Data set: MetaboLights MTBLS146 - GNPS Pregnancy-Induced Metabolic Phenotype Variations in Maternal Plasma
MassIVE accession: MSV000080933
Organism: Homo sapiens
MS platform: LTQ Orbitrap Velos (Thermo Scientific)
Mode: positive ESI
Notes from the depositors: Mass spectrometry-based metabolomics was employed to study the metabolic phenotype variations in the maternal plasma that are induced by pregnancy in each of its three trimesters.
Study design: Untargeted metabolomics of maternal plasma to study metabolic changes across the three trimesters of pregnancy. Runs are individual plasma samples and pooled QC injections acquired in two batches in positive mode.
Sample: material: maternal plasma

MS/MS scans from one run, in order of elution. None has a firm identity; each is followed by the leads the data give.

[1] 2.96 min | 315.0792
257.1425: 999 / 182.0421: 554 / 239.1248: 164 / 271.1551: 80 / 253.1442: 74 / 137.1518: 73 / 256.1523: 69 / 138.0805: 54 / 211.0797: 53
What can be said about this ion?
Ion formula probably C10H16N2NaO8+. This scan alone may not settle the call. Some main peaks are unassigned, so the spectrum may be mixed.

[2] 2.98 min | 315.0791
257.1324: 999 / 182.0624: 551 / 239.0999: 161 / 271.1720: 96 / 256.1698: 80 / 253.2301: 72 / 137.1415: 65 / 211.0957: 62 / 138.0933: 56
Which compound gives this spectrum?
Ion formula probably C10H16N2NaO8+. This scan alone may not settle the call. Some main peaks are unassigned, so the spectrum may be mixed.

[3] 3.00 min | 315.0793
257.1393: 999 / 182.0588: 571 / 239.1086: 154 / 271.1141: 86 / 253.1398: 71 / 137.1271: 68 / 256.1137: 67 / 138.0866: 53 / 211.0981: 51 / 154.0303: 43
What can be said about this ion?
Ion formula probably C10H16N2NaO8+. This scan alone may not settle the call. Some main peaks are unassigned, so the spectrum may be mixed.

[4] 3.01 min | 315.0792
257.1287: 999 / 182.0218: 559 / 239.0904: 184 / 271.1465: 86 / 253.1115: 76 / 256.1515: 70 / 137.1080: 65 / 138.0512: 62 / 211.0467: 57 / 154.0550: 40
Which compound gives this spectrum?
Ion formula probably C10H16N2NaO8+. This scan alone may not settle the call. Some main peaks are unassigned, so the spectrum may be mixed.

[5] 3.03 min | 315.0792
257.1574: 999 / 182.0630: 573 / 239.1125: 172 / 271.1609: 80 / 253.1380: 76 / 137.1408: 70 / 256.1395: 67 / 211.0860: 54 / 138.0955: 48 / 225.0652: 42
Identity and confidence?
Ion formula probably C10H16N2NaO8+. This scan alone may not settle the call. Some main peaks are unassigned, so the spectrum may be mixed.

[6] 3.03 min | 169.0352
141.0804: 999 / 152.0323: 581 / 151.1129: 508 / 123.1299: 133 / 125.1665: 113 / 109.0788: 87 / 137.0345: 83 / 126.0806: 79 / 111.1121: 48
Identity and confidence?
Ion formula probably C5H5N4O3+. This scan alone may not settle the call. Some main peaks are unassigned, so the spectrum may be mixed.

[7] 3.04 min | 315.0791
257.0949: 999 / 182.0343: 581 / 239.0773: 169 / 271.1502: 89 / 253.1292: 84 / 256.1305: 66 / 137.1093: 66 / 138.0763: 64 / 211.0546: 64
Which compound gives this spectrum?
Ion formula probably C10H16N2NaO8+. This scan alone may not settle the call. Some main peaks are unassigned, so the spectrum may be mixed.

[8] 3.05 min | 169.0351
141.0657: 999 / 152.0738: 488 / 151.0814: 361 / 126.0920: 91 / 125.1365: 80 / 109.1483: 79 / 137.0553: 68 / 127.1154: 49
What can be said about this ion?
Ion formula probably C5H5N4O3+. This scan alone may not settle the call. Some main peaks are unassigned, so the spectrum may be mixed.

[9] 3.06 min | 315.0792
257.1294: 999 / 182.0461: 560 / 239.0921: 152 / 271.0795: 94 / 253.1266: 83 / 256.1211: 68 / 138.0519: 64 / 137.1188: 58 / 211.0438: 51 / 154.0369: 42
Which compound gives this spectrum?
Ion formula probably C10H16N2NaO8+. This scan alone may not settle the call. Some main peaks are unassigned, so the spectrum may be mixed.

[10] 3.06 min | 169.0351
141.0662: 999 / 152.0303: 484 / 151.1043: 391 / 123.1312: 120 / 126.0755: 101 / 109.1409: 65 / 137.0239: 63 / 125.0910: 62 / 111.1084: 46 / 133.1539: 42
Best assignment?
Ion formula probably C5H5N4O3+. This scan alone may not settle the call. Some main peaks are unassigned, so the spectrum may be mixed.

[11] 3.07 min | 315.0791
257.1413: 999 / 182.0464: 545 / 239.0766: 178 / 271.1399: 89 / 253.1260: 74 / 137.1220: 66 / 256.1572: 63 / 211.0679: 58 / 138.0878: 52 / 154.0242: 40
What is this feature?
Ion formula probably C10H16N2NaO8+. This scan alone may not settle the call. Some main peaks are unassigned, so the spectrum may be mixed.

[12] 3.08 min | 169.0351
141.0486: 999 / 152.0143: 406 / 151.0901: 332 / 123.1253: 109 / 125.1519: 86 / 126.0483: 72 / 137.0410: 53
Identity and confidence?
Ion formula probably C5H5N4O3+. This scan alone may not settle the call. Some main peaks are unassigned, so the spectrum may be mixed.

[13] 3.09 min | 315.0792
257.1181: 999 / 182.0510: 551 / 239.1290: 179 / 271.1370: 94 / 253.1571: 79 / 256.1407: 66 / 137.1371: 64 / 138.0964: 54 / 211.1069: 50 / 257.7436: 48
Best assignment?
Ion formula probably C10H16N2NaO8+. This scan alone may not settle the call. Some main peaks are unassigned, so the spectrum may be mixed.

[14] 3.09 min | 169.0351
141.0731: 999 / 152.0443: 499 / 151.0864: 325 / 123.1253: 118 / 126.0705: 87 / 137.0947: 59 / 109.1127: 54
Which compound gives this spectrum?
Ion formula probably C5H5N4O3+. This scan alone may not settle the call. Some main peaks are unassigned, so the spectrum may be mixed.

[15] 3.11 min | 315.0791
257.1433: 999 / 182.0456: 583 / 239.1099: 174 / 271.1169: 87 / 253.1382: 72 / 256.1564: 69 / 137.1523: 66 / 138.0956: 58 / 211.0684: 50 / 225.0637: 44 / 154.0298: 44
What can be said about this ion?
Ion formula probably C10H16N2NaO8+. This scan alone may not settle the call. Some main peaks are unassigned, so the spectrum may be mixed.

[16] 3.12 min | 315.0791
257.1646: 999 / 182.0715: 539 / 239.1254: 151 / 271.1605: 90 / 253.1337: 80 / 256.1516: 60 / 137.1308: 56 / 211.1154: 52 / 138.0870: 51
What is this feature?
Ion formula probably C10H16N2NaO8+. This scan alone may not settle the call. Some main peaks are unassigned, so the spectrum may be mixed.

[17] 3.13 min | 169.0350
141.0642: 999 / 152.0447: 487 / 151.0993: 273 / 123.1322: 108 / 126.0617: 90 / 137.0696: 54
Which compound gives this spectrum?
Ion formula probably C5H5N4O3+. This scan alone may not settle the call. Some main peaks are unassigned, so the spectrum may be mixed.

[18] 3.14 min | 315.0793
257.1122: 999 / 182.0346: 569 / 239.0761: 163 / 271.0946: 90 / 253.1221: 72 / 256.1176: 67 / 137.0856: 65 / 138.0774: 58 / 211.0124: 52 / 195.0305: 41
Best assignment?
Ion formula probably C10H16N2NaO8+. This scan alone may not settle the call. Some main peaks are unassigned, so the spectrum may be mixed.

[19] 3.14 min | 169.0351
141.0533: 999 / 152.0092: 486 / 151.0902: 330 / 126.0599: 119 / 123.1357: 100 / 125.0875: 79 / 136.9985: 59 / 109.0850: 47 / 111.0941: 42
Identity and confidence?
Mass differences fit NH3 to 152.0092. The ion is C5H5N4O3+. This scan alone may not settle the call. Some main peaks are unassigned, so the spectrum may be mixed.

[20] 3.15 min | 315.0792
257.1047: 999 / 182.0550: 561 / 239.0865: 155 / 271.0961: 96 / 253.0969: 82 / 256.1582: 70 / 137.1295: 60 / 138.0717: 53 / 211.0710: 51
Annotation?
Ion formula probably C10H16N2NaO8+. This scan alone may not settle the call. Some main peaks are unassigned, so the spectrum may be mixed.

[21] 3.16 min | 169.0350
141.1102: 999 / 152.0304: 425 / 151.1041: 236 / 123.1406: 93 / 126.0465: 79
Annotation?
Ion formula probably C5H5N4O3+. This scan alone may not settle the call. Some main peaks are unassigned, so the spectrum may be mixed.

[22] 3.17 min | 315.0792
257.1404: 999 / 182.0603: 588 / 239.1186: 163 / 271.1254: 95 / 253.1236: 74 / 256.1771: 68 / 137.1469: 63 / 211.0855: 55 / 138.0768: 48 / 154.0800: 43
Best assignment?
Ion formula probably C10H16N2NaO8+. This scan alone may not settle the call. Some main peaks are unassigned, so the spectrum may be mixed.

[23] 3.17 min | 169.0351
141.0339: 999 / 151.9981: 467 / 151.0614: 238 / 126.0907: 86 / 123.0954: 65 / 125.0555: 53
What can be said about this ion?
Ion formula probably C5H5N4O3+. This scan alone may not settle the call. Some main peaks are unassigned, so the spectrum may be mixed.

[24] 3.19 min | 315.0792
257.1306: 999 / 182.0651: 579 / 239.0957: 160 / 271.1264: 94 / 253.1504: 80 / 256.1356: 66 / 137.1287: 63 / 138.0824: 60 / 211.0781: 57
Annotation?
Ion formula probably C10H16N2NaO8+. This scan alone may not settle the call. Some main peaks are unassigned, so the spectrum may be mixed.

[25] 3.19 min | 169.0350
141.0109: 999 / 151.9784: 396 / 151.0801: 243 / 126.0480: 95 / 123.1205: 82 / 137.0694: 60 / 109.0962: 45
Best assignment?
The ion is C5H5N4O3+. This scan alone may not settle the call. Some main peaks are unassigned, so the spectrum may be mixed.

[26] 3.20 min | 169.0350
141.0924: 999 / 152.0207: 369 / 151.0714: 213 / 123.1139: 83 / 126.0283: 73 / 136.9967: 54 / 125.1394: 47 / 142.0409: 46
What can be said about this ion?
The ion is C5H5N4O3+. This scan alone may not settle the call. Some main peaks are unassigned, so the spectrum may be mixed.

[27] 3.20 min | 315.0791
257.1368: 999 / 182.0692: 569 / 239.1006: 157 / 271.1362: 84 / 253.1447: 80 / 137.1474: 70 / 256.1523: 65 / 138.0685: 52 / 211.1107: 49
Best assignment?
Ion formula probably C10H16N2NaO8+. This scan alone may not settle the call. Some main peaks are unassigned, so the spectrum may be mixed.

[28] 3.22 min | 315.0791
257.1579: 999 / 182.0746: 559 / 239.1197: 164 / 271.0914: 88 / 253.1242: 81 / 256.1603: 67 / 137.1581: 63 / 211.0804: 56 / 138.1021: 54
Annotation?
The ion is C10H16N2NaO8+. This scan alone may not settle the call. Some main peaks are unassigned, so the spectrum may be mixed.

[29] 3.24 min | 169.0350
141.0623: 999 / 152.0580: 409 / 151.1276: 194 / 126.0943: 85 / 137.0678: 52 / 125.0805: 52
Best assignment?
Ion formula probably C5H5N4O3+. This scan alone may not settle the call. Some main peaks are unassigned, so the spectrum may be mixed.
